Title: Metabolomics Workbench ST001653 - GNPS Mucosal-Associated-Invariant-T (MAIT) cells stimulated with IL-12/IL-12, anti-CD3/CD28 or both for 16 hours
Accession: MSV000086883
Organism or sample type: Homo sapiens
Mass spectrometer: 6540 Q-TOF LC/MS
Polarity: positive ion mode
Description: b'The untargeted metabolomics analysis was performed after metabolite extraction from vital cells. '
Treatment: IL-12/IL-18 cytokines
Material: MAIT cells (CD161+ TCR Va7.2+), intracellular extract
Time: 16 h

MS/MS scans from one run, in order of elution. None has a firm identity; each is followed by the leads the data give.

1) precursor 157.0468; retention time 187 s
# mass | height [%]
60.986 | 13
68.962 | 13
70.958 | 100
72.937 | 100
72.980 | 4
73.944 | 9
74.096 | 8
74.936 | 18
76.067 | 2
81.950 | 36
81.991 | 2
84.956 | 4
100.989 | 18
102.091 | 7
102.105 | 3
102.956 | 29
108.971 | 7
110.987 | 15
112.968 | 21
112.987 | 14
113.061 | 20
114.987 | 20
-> Unknown.

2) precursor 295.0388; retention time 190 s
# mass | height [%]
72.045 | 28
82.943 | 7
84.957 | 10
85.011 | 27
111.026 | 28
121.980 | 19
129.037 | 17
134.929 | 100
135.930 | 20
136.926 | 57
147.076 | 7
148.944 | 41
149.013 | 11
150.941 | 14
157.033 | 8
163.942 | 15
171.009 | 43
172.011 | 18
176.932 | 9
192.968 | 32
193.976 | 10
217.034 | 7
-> Unknown.

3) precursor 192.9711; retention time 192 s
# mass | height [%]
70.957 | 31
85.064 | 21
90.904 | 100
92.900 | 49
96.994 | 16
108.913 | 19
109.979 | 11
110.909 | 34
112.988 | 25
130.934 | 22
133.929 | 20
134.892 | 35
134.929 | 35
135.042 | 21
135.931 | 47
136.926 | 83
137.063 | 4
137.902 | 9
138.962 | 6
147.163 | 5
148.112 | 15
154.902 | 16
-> Likely inorganic or metal-containing ion.

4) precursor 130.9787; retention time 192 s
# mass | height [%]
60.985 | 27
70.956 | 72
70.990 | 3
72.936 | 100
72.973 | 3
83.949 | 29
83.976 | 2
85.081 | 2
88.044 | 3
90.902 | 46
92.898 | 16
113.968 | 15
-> Likely inorganic or metal-containing ion.

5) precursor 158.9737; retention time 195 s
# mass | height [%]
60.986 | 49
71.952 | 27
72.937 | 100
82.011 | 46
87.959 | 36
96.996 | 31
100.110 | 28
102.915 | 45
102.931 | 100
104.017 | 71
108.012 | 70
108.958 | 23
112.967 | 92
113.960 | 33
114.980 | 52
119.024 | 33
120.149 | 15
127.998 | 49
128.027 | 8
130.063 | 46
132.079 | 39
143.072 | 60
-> Neutral losses: CH2O2 to 112.967.

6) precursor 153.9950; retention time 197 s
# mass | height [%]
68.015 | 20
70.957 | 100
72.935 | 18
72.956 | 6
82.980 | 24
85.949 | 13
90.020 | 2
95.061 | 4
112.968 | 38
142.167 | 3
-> Likely inorganic or metal-containing ion.

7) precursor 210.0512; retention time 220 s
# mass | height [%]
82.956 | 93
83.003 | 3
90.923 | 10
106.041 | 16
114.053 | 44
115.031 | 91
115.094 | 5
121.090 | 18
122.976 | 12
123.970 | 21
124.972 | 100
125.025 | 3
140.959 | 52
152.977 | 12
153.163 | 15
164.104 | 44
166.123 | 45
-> No annotation.

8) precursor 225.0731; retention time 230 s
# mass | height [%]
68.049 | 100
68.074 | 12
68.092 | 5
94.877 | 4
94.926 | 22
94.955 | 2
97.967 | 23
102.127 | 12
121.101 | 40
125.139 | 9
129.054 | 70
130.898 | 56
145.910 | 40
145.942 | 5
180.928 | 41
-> No annotation.
